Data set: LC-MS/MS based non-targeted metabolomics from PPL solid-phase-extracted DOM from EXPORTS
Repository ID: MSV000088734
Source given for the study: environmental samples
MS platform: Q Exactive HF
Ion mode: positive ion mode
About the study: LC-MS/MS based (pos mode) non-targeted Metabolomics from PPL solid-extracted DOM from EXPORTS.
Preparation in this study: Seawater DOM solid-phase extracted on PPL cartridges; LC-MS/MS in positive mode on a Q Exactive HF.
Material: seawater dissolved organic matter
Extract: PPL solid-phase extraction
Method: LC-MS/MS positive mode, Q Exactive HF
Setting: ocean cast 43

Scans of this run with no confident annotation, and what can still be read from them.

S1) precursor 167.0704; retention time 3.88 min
strong (> 40 %)	167.0702 [C9H11O3+ (precursor)],107.0859,84.9603,93.0704 [C7H9+ loss of C2H2O3],125.0599 [C7H9O2+ loss of C2H2O]
medium (10–40 %)	121.0651 [C8H9O+ loss of CH2O2],121.1015,149.0959,109.0652 [C7H9O+ loss of C2H2O2],149.0596 [C9H9O2+ loss of H2O]
-> C9H11O3+; most likely C9H10O3 as [M+H]+. No structure assigned.

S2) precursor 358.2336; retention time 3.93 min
strong (> 40 %)	74.0971 [C4H12N+],256.1544 [C13H22NO4+],196.1334 [C11H18NO2+],224.1286 [C12H18NO3+]
medium (10–40 %)	358.2373 [C17H32N3O5+ (precursor)],101.0601 [C5H9O2+],217.9807,57.0706 [C4H9+]
weak (≤ 10 %)	86.0604 [C4H8NO+],58.0659 [C3H8N+]
-> Tentative composition C17H32N3O5+. This ion alone may not settle the call.

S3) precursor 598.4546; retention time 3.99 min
strong (> 40 %)	598.4537 [C31H60N5O6+ (precursor)],114.0918 [C6H12NO+]
medium (10–40 %)	74.0971 [C4H12N+],242.1751 [C13H24NO3+],209.1649 [C12H21N2O+],96.0814 [C6H10N+],485.3698,227.1754 [C12H23N2O2+],322.2480,259.2034 [C13H27N2O3+]
-> C31H60N5O6+; most likely C31H59N5O6 as [M+H]+. No structure assigned. This scan alone may not settle the call.
Structure candidates for C31H59N5O6 [M+H]+, most likely first: COC(=O)CCCCCNC(=O)CCCCCNC(=O)CCCCCNC(=O)CCCCCNC(=O)CCCCCN (in silico), p=0.16; none of these, p=0.84

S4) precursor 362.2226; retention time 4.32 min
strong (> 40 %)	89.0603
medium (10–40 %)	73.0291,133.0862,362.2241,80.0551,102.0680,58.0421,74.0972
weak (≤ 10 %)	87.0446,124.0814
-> Low-mass fragments fit 133.0862 C6H13O3+, 89.0603 C4H9O2+, 87.0446 C4H7O2+, 74.0972 C4H12N+, 73.0291 C3H5O2+. Possible markers: 133.0862 (polyethylene glycol unit), 89.0603 (polyethylene glycol unit).

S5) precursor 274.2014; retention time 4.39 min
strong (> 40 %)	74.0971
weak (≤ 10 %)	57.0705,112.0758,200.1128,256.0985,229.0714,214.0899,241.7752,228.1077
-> Ranked ion formulas (unconfirmed): C14H28NO4+ 0.80. Assuming C14H28NO4+: fragments: 112.0758 C6H10NO+, 74.0971 C4H12N+, 57.0705 C4H9+.

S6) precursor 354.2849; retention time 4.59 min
strong (> 40 %)	74.0971,59.0498 [C3H7O+]
medium (10–40 %)	117.0914 [C6H13O2+],337.1640,336.1458,301.1433
weak (≤ 10 %)	57.0706 [C4H9+],319.1555,173.0962,259.1322
-> Tentative composition C17H40NO6+. This scan alone may not settle the call.

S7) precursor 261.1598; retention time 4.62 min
strong (> 40 %)	105.0339 [C7H5O+],174.0914 [C11H12NO+ loss of C4H9NO]
medium (10–40 %)	244.1333 [C15H18NO2+ loss of NH3],216.1383 [C14H18NO+ loss of CH3NO],261.1591 [C15H21N2O2+ (precursor)],123.0806 [C8H11O+]
weak (≤ 10 %)	215.1054,187.1125 [C13H15O+ loss of C2H6N2O],201.1271 [C14H17O+ loss of CH4N2O],173.0959 [C12H13O+ loss of C3H8N2O]
-> C15H21N2O2+; most likely C15H20N2O2 as [M+H]+. No structure assigned.

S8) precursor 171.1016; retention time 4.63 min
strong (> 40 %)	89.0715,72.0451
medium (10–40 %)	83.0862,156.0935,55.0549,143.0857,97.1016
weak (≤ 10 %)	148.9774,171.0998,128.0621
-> The ion is C9H15O3+. Some main peaks are unassigned, so the spectrum may be mixed.

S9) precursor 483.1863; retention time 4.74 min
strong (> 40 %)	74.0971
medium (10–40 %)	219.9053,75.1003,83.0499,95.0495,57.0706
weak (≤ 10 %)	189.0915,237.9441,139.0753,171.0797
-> Tentative composition C23H31O11+. This ion alone may not settle the call. Some main peaks are unassigned, so the spectrum may be mixed.

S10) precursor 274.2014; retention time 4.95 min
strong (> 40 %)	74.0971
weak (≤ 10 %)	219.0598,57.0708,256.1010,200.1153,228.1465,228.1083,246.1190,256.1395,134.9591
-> Ranked ion formulas (unconfirmed): C14H28NO4+ 0.35. Low-mass fragments fit 74.0971 C4H12N+.

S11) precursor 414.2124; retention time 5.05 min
strong (> 40 %)	74.0971
medium (10–40 %)	59.0499 [C3H7O+],210.1484
weak (≤ 10 %)	57.0707 [C4H9+],89.0602 [C4H9O2+],115.0757 [C6H11O2+],341.2440,117.0912 [C6H13O2+],192.1385,305.1377
-> Tentative composition C20H32NO8+.

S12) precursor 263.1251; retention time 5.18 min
strong (> 40 %)	263.1263 [C13H20NaO4+ (precursor)]
medium (10–40 %)	147.0804 [C10H11O+],217.1589,245.1537,217.1232,203.1070 [C13H15O2+ loss of H5NaO2],175.1117 [C12H15O+ loss of CH5NaO3],171.1168 [C13H15+ loss of H5NaO4],157.1019 [C12H13+],161.1328 [C12H17+]
-> C13H20NaO4+; most likely C13H20O4 as [M+Na]+. No structure assigned. This ion alone may not settle the call.

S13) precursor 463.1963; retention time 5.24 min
strong (> 40 %)	74.0970,218.0951 [C13H14O3+•]
medium (10–40 %)	107.0860 [C8H11+],151.0751 [C9H11O2+],133.1015 [C10H13+],161.0962 [C11H13O+],105.0701 [C8H9+],241.1231 [C16H17O2+],163.0750 [C10H11O2+],57.0707 [C4H9+]
-> Tentative composition C24H31O9+.

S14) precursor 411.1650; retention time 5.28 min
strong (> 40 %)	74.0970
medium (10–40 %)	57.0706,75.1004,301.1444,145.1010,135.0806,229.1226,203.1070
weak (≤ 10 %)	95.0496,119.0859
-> C20H27O9+; most likely C20H26O9 as [M+H]+. No structure assigned. Some main peaks are unassigned, so the spectrum may be mixed.

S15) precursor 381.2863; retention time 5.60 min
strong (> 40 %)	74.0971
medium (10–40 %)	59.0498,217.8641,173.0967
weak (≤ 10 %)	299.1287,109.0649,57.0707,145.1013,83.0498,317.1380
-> Ranked ion formulas (unconfirmed): C20H37N4O3+ 0.27. Low-mass fragments fit 145.1013 C11H13+, 109.0649 C7H9O+, 83.0498 C5H7O+, 74.0971 C4H12N+, 59.0498 C3H7O+.

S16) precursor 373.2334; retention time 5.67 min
strong (> 40 %)	196.1334 [C11H18NO2+],224.1285 [C12H18NO3+],256.1550 [C13H22NO4+]
medium (10–40 %)	101.0601 [C5H9O2+],74.0971 [C4H12N+],83.0861 [C6H11+],228.1615,327.1602,168.1381 [C10H18NO+],58.0658 [C3H8N+]
-> Tentative composition C18H33N2O6+. This ion alone may not settle the call.

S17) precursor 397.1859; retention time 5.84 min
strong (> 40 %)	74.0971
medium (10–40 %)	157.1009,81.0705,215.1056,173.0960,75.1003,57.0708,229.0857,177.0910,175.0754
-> Tentative composition C20H29O8+.

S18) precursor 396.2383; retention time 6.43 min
strong (> 40 %)	74.0970 [C4H12N+]
medium (10–40 %)	57.0706 [C4H9+],218.0500
weak (≤ 10 %)	75.1003,396.2379 [C21H34NO6+ (precursor)],303.3233,315.1573,333.1684,369.2236,183.9012
-> Tentative composition C21H34NO6+. This ion alone may not settle the call.

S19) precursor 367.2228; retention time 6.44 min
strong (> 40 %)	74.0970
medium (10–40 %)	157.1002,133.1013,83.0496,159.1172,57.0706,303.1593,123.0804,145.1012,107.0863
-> Ranked ion formulas (unconfirmed): C19H31N2O5+ 0.43. Low-mass fragments fit 159.1172 C12H15+, 133.1013 C10H13+, 123.0804 C8H11O+, 107.0863 C8H11+, 83.0496 C5H7O+, 74.0970 C4H12N+.

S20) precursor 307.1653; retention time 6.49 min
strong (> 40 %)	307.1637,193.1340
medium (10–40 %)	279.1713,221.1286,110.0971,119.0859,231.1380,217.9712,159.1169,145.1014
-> Ranked ion formulas (unconfirmed): C16H23N2O4+ 0.54. If right, neutral C16H22N2O4, [M+H]+. Assuming C16H23N2O4+: assigned ions: 279.1713 C15H23N2O3+, 231.1380 C15H19O2+, 221.1286 C12H17N2O2+, 193.1340 C11H17N2O+, 159.1169 C12H15+, 145.1014 C11H13+, 119.0859 C9H11+, 110.0971 C7H12N+. Losses from the precursor: CO to 279.1713.

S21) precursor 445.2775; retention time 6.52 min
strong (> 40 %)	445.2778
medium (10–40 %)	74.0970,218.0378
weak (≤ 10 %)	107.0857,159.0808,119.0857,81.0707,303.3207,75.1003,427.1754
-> Low-mass fragments fit 119.0857 C9H11+, 107.0857 C8H11+, 74.0970 C4H12N+.

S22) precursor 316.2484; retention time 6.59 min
strong (> 40 %)	74.0970 [C4H12N+],274.1419
medium (10–40 %)	59.0499 [C3H7O+]
weak (≤ 10 %)	57.0706 [C4H9+],273.1383,298.1493,270.1558,224.1518,277.8186,185.1333
-> Tentative composition C17H34NO4+.

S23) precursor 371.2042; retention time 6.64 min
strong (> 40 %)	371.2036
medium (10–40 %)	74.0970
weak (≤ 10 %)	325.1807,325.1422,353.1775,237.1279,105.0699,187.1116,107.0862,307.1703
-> Low-mass fragments fit 107.0862 C8H11+, 105.0699 C8H9+, 74.0970 C4H12N+.

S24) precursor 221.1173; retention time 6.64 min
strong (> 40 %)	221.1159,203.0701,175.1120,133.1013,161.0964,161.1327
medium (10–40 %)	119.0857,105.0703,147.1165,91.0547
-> Losses from the precursor: CH2O2 to 175.1120, C2H4O2 to 161.0964, C2H2O3 to 147.1165. Low-mass fragments fit 161.1327 C12H17+, 161.0964 C11H13O+, 133.1013 C10H13+, 119.0857 C9H11+, 105.0703 C8H9+, 91.0547 C7H7+. Possible markers: 91.0547 (benzyl or tropylium).

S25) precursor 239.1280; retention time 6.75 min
strong (> 40 %)	105.0339 [C7H5O+],59.0499 [C3H7O+],163.0753 [C10H11O2+ loss of C3H8O2]
medium (10–40 %)	211.1118,179.1069 [C11H15O2+ loss of C2H4O2],121.1015 [C9H13+],89.0604 [C4H9O2+],193.1216
weak (≤ 10 %)	133.1013 [C10H13+],105.0704 [C8H9+]
-> C13H19O4+; most likely C13H18O4 as [M+H]+. No structure assigned. Likely class: Benzene and substituted derivatives. This scan alone may not settle the call.

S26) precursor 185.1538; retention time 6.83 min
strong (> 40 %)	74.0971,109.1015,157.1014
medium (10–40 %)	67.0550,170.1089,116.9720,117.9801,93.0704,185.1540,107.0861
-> C11H21O2+; most likely C11H20O2 as [M+H]+. No structure assigned.

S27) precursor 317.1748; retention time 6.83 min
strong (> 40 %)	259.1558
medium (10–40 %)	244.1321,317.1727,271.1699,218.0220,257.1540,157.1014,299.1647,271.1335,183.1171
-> C19H25O4+; most likely C19H24O4 as [M+H]+. No structure assigned. Some main peaks are unassigned, so the spectrum may be mixed.

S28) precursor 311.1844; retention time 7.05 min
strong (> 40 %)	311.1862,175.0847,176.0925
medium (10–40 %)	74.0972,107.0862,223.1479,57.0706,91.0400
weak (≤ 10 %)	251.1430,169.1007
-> Low-mass fragments fit 107.0862 C8H11+.

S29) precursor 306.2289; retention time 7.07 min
strong (> 40 %)	113.0713 [C5H9N2O+],289.2031 [C16H25N4O+ loss of NH3]
medium (10–40 %)	221.1525 [C12H19N3O+•],70.0659 [C4H8N+],177.1396 [C11H17N2+],85.0769 [C4H9N2+]
weak (≤ 10 %)	288.1631,74.0972 [C4H12N+],109.0892,133.1021 [C10H13+]
-> Tentative composition C16H28N5O+.

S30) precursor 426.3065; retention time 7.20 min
strong (> 40 %)	74.0971 [C4H12N+],101.0602 [C5H9O2+]
medium (10–40 %)	57.0707 [C4H9+]
weak (≤ 10 %)	59.0499 [C3H7O+],117.0907,184.8153,161.9770,166.0237
-> Tentative composition C20H44NO8+. This ion alone may not settle the call.

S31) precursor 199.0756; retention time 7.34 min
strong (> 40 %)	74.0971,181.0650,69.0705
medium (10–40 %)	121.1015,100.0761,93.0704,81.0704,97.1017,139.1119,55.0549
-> C13H11O2+; most likely C13H10O2 as [M+H]+. No structure assigned.

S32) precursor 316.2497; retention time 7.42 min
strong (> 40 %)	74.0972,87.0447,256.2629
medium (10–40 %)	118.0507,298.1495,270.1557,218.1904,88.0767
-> Low-mass fragments fit 118.0507 C4H8NO3+, 87.0447 C4H7O2+.

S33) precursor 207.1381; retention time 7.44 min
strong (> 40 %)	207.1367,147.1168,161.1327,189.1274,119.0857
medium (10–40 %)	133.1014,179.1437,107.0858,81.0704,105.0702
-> Losses from the precursor: H2O to 189.1274, CO to 179.1437, CH2O2 to 161.1327, C2H4O2 to 147.1168. Low-mass fragments fit 161.1327 C12H17+, 133.1014 C10H13+, 119.0857 C9H11+, 107.0858 C8H11+, 105.0702 C8H9+, 81.0704 C6H9+.

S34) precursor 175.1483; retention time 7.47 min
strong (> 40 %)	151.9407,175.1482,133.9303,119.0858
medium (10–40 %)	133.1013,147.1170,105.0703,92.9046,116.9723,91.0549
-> The ion is C13H19+. Possibly formed in the source.
